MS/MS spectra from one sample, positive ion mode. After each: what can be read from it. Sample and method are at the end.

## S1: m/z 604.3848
{"peak_list": [[87.044,364,"C4H7O2+"],[121.065,155,"C8H9O+"],[163.075,125,"C10H11O2+"],[177.127,999,"C12H17O+ (piece *Cc1cc(C)c(O)c(C(C)(C)C)c1)"],[207.101,604,"C12H15O3+"],[219.138,73,"C14H19O2+ (piece *C(=O)CCc1cc(C)c(O)c(C(C)(C)C)c1)"],[263.164,621,"C16H23O3+ (piece *CCOC(=O)CCc1cc(C)c(O)c(C(C)(C)C)c1)"]]}
Annotation: [M+NH4]+ of C34H50O8, probably Cc1cc(CCC(=O)OCCOCCOCCOC(=O)CCc2cc(C)c(O)c(C(C)(C)C)c2)cc(C(C)(C)C)c1O. (p = 0.85). RT 12.9 min.
Possible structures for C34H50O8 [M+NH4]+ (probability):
- Cc1cc(CCC(=O)OCCOCCOCCOC(=O)CCc2cc(C)c(O)c(C(C)(C)C)c2)cc(C(C)(C)C)c1O 0.85
- other 0.15

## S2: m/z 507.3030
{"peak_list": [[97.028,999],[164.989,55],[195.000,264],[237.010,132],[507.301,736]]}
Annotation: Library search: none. Ranked ion formulas (unconfirmed): C22H43N4O9+ (85% of fragment height). Small ions: 97.028 C5H5O2+. RT 12.9 min.

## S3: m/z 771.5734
{"peak_list": [[81.070,172,"C6H9+"],[83.086,109,"C6H11+"],[84.045,387,"C4H6NO+"],[95.085,168,"C7H11+"],[97.101,159,"C7H13+"],[102.055,180,"C4H8NO2+"],[119.086,109,"C9H11+"],[130.050,411,"C5H8NO3+"],[148.060,363,"C5H10NO4+"],[248.237,310,"C17H30N+"],[249.221,114,"C17H29O+"],[255.138,128,"C17H19O2+"],[259.205,119,"C18H27O+"],[266.249,192],[276.232,999,"C18H30NO+"],[294.242,164,"C18H32NO2+"],[312.253,203,"C18H34NO3+"],[360.254,185,"C22H34NO3+"],[406.259,324,"C23H36NO5+"],[423.284,427,"C23H39N2O5+"],[424.270,257,"C23H38NO6+"],[441.297,144],[459.304,147],[606.505,149],[717.544,153],[735.554,539],[753.565,463],[771.574,159,"C42H79N2O10+ precursor"]]}
Annotation: Ion C42H79N2O10+, likely [M+H]+ of C42H78N2O10; structure open. (p = 0.80). RT 12.9 min.

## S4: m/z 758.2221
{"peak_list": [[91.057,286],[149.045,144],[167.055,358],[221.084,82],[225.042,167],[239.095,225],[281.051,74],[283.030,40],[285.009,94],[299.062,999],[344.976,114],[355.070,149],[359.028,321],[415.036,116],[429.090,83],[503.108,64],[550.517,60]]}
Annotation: Reads as siloxane background ion. (p = 0.95). RT 12.9 min.

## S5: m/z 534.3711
{"peak_list": [[85.101,118,"C6H13+"],[265.062,897,"C13H14O4P+"],[391.203,573,"C22H32O4P+ (loss of C9H21N)"],[517.344,999,"C31H50O4P+ (loss of NH3)"]]}
Annotation: Tentative composition C31H53NO4P+. Class: Organic phosphoric acids and derivatives. (p = 0.68). RT 12.9 min.

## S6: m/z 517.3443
{"peak_list": [[85.101,125,"C6H13+"],[265.062,999,"C13H14O4P+"],[391.203,557,"C22H32O4P+ (loss of C9H18)"],[517.343,522,"C31H50O4P+ precursor"]]}
Annotation: Tentative composition C31H50O4P+. (p = 0.88). RT 12.9 min.

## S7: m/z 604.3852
{"peak_list": [[87.044,364,"C4H7O2+"],[121.065,173,"C8H9O+"],[163.075,120,"C10H11O2+"],[177.127,999,"C12H17O+ (piece *Cc1cc(C)c(O)c(C(C)(C)C)c1)"],[207.101,610,"C12H15O3+"],[219.138,81,"C14H19O2+ (piece *C(=O)CCc1cc(C)c(O)c(C(C)(C)C)c1)"],[263.164,695,"C16H23O3+ (piece *CCOC(=O)CCc1cc(C)c(O)c(C(C)(C)C)c1)"]]}
Annotation: [M+NH4]+ of C34H50O8, probably Cc1cc(CCC(=O)OCCOCCOCCOC(=O)CCc2cc(C)c(O)c(C(C)(C)C)c2)cc(C(C)(C)C)c1O. (p = 0.85). RT 12.9 min.
Possible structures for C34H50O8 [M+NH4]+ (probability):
- Cc1cc(CCC(=O)OCCOCCOCCOC(=O)CCc2cc(C)c(O)c(C(C)(C)C)c2)cc(C(C)(C)C)c1O 0.85
- other 0.15

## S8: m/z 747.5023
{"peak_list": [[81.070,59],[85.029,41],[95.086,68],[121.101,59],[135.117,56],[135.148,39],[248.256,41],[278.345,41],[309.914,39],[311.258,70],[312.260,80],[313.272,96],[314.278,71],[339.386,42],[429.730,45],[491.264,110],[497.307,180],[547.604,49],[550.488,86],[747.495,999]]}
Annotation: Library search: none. Formula: undetermined. Small ions: 135.117 C10H15+, 95.086 C7H11+, 81.070 C6H9+. RT 13.0 min.

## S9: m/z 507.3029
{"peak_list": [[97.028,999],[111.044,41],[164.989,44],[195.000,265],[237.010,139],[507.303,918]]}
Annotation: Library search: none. Ranked ion formulas (unconfirmed): C22H43N4O9+ (87% of fragment height). Small ions: 97.028 C5H5O2+. RT 13.0 min.

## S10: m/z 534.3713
{"peak_list": [[85.101,110,"C6H13+"],[265.034,42],[265.062,708,"C13H14O4P+"],[391.203,492,"C22H32O4P+ (loss of C9H21N)"],[517.344,999,"C31H50O4P+ (loss of NH3)"]]}
Annotation: Tentative composition C31H53NO4P+. (p = 0.68). RT 13.0 min.

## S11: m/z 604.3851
{"peak_list": [[87.044,328,"C4H7O2+"],[121.065,161,"C8H9O+"],[163.075,120,"C10H11O2+"],[177.127,999,"C12H17O+ (piece *Cc1cc(C)c(O)c(C(C)(C)C)c1)"],[207.101,561,"C12H15O3+"],[219.138,71,"C14H19O2+ (piece *C(=O)CCc1cc(C)c(O)c(C(C)(C)C)c1)"],[263.164,624,"C16H23O3+ (piece *CCOC(=O)CCc1cc(C)c(O)c(C(C)(C)C)c1)"]]}
Annotation: [M+NH4]+ of C34H50O8, probably Cc1cc(CCC(=O)OCCOCCOCCOC(=O)CCc2cc(C)c(O)c(C(C)(C)C)c2)cc(C(C)(C)C)c1O. Class: Benzene and substituted derivatives. (p = 0.85). RT 13.0 min.
Possible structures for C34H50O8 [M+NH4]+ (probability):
- Cc1cc(CCC(=O)OCCOCCOCCOC(=O)CCc2cc(C)c(O)c(C(C)(C)C)c2)cc(C(C)(C)C)c1O 0.85
- other 0.15

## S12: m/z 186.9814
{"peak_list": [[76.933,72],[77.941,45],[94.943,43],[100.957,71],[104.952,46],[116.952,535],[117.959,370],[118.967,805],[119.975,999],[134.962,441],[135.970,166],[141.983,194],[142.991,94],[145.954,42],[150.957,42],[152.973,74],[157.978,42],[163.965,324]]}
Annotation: Reads as inorganic or metal-containing ion. (p = 0.80). RT 13.1 min.

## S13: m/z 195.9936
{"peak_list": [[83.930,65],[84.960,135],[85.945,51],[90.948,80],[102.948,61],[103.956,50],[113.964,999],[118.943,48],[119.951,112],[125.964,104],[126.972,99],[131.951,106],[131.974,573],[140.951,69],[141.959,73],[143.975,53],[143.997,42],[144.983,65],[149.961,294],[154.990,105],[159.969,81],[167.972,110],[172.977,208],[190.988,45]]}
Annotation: Reads as inorganic or metal-containing ion. (p = 0.80). RT 13.1 min.

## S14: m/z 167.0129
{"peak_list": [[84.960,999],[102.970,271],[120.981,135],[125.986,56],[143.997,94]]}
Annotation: Reads as inorganic or metal-containing ion. (p = 0.80). RT 13.1 min.

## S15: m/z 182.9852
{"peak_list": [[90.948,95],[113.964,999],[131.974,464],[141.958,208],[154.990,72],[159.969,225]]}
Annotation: Reads as inorganic or metal-containing ion. (p = 0.80). RT 13.1 min.

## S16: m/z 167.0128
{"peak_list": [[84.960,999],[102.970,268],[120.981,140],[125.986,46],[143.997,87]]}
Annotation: Reads as inorganic or metal-containing ion. (p = 0.80). RT 13.2 min.

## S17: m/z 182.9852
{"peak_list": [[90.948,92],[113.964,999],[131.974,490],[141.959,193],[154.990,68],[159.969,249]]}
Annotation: Reads as inorganic or metal-containing ion. (p = 0.80). RT 13.2 min.

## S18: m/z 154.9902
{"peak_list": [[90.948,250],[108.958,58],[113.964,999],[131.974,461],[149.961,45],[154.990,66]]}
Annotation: Reads as inorganic or metal-containing ion. (p = 0.80). RT 13.2 min.

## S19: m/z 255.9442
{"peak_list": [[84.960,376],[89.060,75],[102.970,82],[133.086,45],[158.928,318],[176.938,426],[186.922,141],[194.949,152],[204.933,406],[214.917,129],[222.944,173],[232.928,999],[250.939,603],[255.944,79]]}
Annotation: Reads as inorganic or metal-containing ion. (p = 0.80). RT 13.3 min.

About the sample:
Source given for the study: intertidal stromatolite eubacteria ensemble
Mass spectrometer: Q Exactive
Setting: stromatolite barrage pool
Site: S8
Material: pool water (dissolved organic matter)
Method: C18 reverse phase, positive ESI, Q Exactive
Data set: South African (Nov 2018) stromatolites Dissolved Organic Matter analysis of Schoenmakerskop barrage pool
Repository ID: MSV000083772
